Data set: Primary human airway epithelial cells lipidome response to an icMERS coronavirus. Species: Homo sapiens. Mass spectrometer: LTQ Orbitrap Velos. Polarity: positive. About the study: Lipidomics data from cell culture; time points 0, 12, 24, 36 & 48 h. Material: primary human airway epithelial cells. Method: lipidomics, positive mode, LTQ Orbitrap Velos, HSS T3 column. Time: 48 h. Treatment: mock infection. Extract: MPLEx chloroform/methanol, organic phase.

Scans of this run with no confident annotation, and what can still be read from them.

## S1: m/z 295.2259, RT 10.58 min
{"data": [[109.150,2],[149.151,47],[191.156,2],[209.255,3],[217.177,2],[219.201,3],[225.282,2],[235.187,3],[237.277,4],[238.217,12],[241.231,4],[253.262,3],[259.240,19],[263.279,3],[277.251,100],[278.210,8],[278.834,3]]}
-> Ion formula C18H31O3+; adduct and structure open. This scan alone may not settle the call. Some main peaks are unassigned, so the spectrum may be mixed.

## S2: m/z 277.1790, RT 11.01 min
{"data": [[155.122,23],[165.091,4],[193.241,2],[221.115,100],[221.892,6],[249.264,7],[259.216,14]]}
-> Ion formula C17H25O3+; adduct and structure open. This scan alone may not settle the call.

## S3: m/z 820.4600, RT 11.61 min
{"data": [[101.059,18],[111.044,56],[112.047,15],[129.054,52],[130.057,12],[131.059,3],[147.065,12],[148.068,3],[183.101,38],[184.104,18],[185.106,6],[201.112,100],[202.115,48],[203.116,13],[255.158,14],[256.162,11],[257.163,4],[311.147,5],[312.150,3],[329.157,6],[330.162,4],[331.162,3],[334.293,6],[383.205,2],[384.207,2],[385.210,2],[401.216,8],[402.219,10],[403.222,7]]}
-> Low-mass fragments fit 111.044 C6H7O2+, 101.059 C5H9O2+. No confident formula. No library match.

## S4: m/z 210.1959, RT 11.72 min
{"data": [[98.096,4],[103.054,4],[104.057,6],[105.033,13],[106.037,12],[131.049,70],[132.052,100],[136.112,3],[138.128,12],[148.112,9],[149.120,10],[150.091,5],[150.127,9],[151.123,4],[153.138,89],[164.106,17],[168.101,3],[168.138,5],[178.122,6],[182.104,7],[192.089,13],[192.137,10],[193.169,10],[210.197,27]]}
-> Ion formula C12H24N3+; adduct and structure open. This scan alone may not settle the call.

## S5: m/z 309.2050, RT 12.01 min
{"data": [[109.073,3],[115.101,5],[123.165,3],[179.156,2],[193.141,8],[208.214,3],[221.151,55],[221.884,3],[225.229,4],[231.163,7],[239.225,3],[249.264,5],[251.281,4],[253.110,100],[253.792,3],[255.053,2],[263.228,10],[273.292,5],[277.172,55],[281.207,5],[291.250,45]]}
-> Ion formula C18H29O4+; adduct and structure open. This scan alone may not settle the call. Some main peaks are unassigned, so the spectrum may be mixed.

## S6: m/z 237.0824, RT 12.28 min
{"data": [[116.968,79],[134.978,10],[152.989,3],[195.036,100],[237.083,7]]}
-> Probably not a sample metabolite as such: calcium adduct ion, CaC8H21O3S+.

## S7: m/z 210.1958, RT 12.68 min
{"data": [[96.081,3],[98.096,10,"C6H12N+"],[113.107,6,"C6H13N2+ loss of C6H11N"],[136.112,4],[138.127,23,"C9H16N+ loss of C3H8N2"],[148.112,9],[149.119,7],[150.091,5],[150.127,5,"C10H16N+ loss of C2H8N2"],[151.123,5,"C9H15N2+ loss of C3H9N"],[152.108,2],[153.109,2],[153.138,100,"C9H17N2+ loss of C3H7N"],[164.107,11],[168.138,5],[178.122,4],[192.138,8],[193.169,9,"C12H21N2+ loss of NH3"]]}
-> Ion C12H24N3+, likely [M+H]+ of C12H23N3; structure open.

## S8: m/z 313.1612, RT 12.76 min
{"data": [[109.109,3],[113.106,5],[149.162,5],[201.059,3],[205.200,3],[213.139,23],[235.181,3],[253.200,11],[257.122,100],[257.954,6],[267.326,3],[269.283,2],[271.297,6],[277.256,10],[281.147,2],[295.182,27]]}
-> Ion formula probably C14H26NaO6+. This scan alone may not settle the call. Some main peaks are unassigned, so the spectrum may be mixed.

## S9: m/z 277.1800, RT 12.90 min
{"data": [[95.085,5,"C7H11+"],[99.044,8,"C5H7O2+"],[109.101,5,"C8H13+"],[113.059,7,"C6H9O2+"],[119.049,2],[123.080,2],[123.116,2],[135.080,7,"C9H11O+"],[135.117,2],[137.096,6,"C9H13O+"],[147.080,2],[149.023,2],[149.059,32,"C9H9O2+"],[149.096,2],[149.132,2],[151.075,1],[155.106,55,"C9H15O2+"],[165.069,14],[165.091,50,"C10H13O2+"],[175.111,3,"C12H15O+"],[189.126,2],[191.070,13,"C11H11O3+ loss of C6H14"],[203.105,2],[207.138,2],[209.130,6],[217.192,1],[221.117,11,"C13H17O3+ loss of C4H8"],[221.154,2],[231.174,4,"C16H23O+ loss of CH2O2"],[235.169,2],[241.100,2],[242.108,3],[259.169,27,"C17H23O2+ loss of H2O"],[259.206,3],[259.243,2],[277.179,100,"precursor"]]}
-> Ion C17H25O3+, likely [M+H]+ of C17H24O3; structure open.

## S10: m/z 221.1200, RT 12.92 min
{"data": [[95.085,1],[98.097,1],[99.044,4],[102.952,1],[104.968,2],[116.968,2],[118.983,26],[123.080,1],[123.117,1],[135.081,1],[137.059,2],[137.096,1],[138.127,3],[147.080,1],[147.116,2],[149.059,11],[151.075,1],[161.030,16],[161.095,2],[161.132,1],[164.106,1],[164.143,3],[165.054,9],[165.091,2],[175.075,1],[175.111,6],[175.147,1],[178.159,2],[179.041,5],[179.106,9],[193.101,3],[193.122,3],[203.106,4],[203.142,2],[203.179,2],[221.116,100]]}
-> No confident formula. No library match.

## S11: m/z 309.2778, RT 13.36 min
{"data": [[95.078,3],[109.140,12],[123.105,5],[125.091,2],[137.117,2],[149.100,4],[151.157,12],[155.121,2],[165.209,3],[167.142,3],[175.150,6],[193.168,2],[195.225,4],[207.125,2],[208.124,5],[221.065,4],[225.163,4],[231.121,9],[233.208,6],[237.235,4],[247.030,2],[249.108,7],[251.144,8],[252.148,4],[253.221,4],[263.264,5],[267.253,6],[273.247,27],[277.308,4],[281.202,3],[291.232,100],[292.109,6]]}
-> Ion formula C20H37O2+; adduct and structure open. This scan alone may not settle the call. Some main peaks are unassigned, so the spectrum may be mixed.

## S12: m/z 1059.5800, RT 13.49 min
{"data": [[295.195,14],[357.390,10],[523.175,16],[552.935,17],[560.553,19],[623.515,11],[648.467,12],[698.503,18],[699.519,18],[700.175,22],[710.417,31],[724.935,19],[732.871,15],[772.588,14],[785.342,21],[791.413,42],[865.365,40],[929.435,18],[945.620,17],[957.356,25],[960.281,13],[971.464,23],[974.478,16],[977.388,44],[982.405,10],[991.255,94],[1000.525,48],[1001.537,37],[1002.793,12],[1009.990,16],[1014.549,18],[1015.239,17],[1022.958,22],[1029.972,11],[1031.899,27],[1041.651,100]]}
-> Ion formula probably C52H87N2O20+. This ion alone may not settle the call. Some main peaks are unassigned, so the spectrum may be mixed.

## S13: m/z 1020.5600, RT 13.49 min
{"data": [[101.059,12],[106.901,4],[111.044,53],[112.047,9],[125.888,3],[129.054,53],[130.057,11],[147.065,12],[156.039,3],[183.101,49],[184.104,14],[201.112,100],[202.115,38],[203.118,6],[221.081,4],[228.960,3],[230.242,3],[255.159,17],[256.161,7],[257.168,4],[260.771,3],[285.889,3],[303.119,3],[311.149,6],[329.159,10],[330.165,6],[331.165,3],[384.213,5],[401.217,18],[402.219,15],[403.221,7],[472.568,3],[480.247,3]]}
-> Ion formula probably C50H84NO20+. The selected precursor is its M+2 isotope peak.

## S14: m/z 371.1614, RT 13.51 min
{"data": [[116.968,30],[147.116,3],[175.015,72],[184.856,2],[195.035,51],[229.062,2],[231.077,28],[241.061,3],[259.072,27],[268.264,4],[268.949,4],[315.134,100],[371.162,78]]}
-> Tentative formulas, best first: C18H28O6P+ (score 0.08, explains 70%). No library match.

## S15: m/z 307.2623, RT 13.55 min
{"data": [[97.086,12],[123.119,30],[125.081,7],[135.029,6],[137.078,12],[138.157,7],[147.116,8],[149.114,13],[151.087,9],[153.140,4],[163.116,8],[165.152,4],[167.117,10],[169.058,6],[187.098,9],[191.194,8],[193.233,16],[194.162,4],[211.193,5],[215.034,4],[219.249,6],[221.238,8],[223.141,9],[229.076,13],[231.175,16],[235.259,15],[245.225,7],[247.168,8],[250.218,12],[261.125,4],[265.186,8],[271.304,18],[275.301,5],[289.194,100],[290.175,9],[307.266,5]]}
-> Ion formula probably C20H35O2+. This scan alone may not settle the call. Some main peaks are unassigned, so the spectrum may be mixed.

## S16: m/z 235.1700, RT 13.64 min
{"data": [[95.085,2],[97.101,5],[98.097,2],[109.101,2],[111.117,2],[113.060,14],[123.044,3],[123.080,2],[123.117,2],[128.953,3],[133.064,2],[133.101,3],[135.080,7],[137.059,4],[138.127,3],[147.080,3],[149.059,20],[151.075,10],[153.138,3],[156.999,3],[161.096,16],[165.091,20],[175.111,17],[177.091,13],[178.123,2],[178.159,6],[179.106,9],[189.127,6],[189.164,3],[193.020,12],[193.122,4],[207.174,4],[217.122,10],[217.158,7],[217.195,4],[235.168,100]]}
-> Low-mass fragments fit 135.080 C9H11O+, 133.101 C10H13+, 123.117 C9H15+, 123.080 C8H11O+, 113.060 C6H9O2+, 111.117 C8H15+, 109.101 C8H13+, 98.097 C6H12N+, 97.101 C7H13+, 95.085 C7H11+. No confident formula. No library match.
